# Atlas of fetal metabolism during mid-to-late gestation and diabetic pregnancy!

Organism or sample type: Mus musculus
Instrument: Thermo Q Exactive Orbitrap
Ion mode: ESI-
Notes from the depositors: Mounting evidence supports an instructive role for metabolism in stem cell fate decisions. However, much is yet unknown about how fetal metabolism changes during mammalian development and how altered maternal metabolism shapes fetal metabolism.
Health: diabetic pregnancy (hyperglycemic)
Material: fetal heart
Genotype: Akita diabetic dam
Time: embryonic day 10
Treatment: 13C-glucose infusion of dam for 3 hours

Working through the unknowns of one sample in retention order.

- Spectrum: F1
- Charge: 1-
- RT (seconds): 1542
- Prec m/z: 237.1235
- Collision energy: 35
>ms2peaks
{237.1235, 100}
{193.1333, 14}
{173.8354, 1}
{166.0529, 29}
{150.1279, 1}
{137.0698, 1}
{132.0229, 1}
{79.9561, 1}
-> Ion formula probably C12H17N2O3-.

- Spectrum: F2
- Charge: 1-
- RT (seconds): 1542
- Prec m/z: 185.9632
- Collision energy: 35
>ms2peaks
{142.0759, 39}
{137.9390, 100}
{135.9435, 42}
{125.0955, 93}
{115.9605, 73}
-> Reads as inorganic or metal-containing ion. Confidence 0.65.

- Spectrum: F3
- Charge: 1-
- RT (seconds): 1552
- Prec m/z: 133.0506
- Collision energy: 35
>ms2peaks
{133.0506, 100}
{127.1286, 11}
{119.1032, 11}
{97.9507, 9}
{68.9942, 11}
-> Ion formula probably C5H9O4-.

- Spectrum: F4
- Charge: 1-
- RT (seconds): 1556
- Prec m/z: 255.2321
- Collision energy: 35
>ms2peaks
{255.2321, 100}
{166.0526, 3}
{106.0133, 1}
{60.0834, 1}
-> Ion formula probably C16H31O2-.

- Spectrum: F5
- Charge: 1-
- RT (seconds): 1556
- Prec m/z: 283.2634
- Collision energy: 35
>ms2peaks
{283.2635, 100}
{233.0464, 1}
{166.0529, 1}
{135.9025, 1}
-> Ion formula C18H35O2-; adduct and structure open.

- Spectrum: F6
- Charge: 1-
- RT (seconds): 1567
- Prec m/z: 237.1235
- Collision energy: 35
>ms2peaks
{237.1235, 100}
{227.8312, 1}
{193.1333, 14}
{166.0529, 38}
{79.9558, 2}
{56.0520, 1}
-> Ion formula probably C12H17N2O3-. This scan alone may not settle the call.

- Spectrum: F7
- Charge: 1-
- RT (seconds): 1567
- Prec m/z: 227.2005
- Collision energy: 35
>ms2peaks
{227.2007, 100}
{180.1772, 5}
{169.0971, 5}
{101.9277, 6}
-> Ion formula probably C14H27O2-.

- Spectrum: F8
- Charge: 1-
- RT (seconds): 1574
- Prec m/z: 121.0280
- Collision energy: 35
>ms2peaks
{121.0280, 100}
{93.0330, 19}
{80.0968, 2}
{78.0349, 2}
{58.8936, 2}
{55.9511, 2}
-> Mass differences fit CO to 93.0330.

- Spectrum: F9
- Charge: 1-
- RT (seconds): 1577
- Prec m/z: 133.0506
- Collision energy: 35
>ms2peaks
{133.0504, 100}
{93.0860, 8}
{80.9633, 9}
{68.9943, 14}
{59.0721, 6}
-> Ion formula C5H9O4-; adduct and structure open.

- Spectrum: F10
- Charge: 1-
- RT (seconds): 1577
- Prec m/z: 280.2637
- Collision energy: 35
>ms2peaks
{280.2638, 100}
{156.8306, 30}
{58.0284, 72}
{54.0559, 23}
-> Ion formula probably C18H34NO-.

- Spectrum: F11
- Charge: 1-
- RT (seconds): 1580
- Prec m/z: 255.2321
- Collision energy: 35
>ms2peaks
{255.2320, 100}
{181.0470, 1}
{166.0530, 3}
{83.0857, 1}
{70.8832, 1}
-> Ion formula probably C16H31O2-.

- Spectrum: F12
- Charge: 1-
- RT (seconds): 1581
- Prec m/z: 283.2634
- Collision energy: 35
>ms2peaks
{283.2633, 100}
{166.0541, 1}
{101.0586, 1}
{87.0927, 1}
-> Ion formula probably C18H35O2-.

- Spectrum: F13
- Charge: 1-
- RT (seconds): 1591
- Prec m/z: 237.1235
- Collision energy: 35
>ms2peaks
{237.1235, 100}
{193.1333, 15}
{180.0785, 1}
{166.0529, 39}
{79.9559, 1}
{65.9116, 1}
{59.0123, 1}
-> Ion formula probably C12H17N2O3-. This scan alone may not settle the call.

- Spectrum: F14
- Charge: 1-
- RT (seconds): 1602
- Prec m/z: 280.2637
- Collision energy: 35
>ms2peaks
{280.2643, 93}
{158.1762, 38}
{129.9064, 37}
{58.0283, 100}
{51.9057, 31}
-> Ion formula probably C18H34NO-. Much of the strong signal is not assigned to this ion.

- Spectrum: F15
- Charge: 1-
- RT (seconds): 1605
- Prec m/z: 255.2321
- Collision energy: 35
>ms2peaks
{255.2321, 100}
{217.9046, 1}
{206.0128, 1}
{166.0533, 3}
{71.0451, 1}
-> Ion formula C16H31O2-; adduct and structure open.

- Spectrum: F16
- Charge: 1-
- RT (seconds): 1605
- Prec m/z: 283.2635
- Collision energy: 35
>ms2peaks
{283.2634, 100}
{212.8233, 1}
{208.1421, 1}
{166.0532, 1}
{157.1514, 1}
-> Ion formula C18H35O2-; adduct and structure open.

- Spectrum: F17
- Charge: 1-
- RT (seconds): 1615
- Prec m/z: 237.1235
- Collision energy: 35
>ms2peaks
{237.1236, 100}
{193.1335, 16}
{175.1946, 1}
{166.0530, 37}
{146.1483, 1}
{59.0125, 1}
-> Ion formula probably C12H17N2O3-. This scan alone may not settle the call.

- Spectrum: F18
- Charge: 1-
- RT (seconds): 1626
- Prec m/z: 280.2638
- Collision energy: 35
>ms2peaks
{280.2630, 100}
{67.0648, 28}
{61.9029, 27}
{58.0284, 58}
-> Ion formula probably C18H34NO-.

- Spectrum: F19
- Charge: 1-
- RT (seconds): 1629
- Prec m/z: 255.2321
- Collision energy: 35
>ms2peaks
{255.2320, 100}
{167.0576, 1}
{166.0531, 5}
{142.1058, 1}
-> Ion formula probably C16H31O2-.

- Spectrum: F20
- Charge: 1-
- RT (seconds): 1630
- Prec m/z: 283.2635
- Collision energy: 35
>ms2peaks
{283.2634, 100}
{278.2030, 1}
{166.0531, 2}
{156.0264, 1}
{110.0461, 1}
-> Ion formula C18H35O2-; adduct and structure open.

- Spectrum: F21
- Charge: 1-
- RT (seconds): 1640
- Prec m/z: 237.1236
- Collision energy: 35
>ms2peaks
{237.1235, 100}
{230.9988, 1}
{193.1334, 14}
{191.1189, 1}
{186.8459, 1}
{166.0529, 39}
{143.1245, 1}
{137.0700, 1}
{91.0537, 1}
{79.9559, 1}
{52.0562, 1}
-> Ion formula probably C12H17N2O3-. This scan alone may not settle the call.

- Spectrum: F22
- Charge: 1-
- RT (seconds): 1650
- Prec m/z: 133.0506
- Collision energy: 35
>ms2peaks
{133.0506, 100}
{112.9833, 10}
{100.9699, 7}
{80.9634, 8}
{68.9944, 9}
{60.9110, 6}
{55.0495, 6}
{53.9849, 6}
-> Ion formula probably C5H9O4-. This scan alone may not settle the call.
